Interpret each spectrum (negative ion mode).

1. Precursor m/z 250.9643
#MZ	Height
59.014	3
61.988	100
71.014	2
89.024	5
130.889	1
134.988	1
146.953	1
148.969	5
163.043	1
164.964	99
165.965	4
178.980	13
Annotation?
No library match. No confident formula. Precursor loses C3H2O3 to 164.964. Energy setting: 27.5.

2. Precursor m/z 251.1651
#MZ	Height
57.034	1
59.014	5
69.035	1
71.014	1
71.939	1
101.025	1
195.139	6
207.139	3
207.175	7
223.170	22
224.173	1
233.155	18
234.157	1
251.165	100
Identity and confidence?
A weak lead: FA 15:3;O, C15H24O3, [M-H]-. Estimated probability 0.52. Energy setting: 27.5.
Peak assignments: m/z 57.034 C3H5O-; m/z 59.014 C2H3O2-; m/z 69.035 C4H5O-; m/z 71.014 C3H3O2-; m/z 101.025 C4H5O3-; m/z 195.139 C12H19O2- (C3H4O lost); m/z 207.139 C13H19O2- (C2H4O lost); m/z 207.175 C14H23O- (CO2 lost); m/z 223.170 C14H23O2- (CO lost); m/z 233.155 C15H21O2- (H2O lost); m/z 251.165 precursor

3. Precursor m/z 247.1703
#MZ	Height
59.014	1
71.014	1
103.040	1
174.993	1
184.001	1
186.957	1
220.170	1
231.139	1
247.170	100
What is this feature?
Best ion formula, uncertain: C16H23O2-. Energy setting: 27.5.

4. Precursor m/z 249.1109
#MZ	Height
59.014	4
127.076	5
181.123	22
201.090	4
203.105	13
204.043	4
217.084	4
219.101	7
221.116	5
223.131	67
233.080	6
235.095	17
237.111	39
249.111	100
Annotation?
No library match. No confident formula. Precursor loses CH2O to 219.101, CH2O2 to 203.105. Low-mass fragments fit 127.076 C7H11O2-, 59.014 C2H3O2-. Energy setting: 27.5.

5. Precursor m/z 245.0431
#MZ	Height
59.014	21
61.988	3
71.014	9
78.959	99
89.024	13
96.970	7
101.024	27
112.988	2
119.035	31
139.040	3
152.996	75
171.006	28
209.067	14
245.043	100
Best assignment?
Best ion formula, uncertain: C6H14O8P-. Estimated probability 0.68. Energy setting: 27.5.
Peak assignments: m/z 59.014 C2H3O2-; m/z 71.014 C3H3O2-; m/z 78.959 O3P-; m/z 89.024 C3H5O3-; m/z 96.970 H2O4P-; m/z 101.024 C4H5O3-; m/z 119.035 C4H7O4-; m/z 152.996 C3H6O5P- (C3H8O3 lost); m/z 171.006 C3H8O6P- (C3H6O2 lost); m/z 245.043 precursor

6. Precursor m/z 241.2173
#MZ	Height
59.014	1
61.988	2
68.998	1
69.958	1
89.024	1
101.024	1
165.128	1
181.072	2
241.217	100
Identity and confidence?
Best ion formula, uncertain: C15H29O2-. Energy setting: 27.5.

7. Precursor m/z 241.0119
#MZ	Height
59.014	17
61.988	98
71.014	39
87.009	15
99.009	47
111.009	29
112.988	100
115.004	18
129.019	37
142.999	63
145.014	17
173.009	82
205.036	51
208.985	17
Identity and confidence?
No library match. No confident formula. Precursor loses CH4O to 208.985, HCl to 205.036. Low-mass fragments fit 142.999 C5H3O5-, 115.004 C4H3O4-, 111.009 C5H3O3-, 99.009 C4H3O3-, 87.009 C3H3O3-, 71.014 C3H3O2-, 59.014 C2H3O2-. Energy setting: 27.5.

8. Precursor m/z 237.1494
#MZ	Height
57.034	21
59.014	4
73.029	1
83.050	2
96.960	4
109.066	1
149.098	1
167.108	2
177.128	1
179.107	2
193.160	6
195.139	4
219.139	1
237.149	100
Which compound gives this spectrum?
A weak lead: FA 14:3;O, C14H22O3, [M-H]-. Estimated probability 0.51. Energy setting: 27.5.
Peak assignments: m/z 57.034 C3H5O-; m/z 59.014 C2H3O2-; m/z 83.050 C5H7O-; m/z 109.066 C7H9O-; m/z 149.098 C10H13O- (C4H8O2 lost); m/z 167.108 C10H15O2- (C4H6O lost); m/z 177.128 C12H17O- (C2H4O2 lost); m/z 193.160 C13H21O- (CO2 lost); m/z 195.139 C12H19O2- (C2H2O lost); m/z 219.139 C14H19O2- (H2O lost); m/z 237.149 precursor

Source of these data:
Organism listed for the study: Boehmeria nivea
Acquired on: Q Exactive
Data set: Reference metabolome of Boehmeria nivea, several tissues, redundant spectra removed
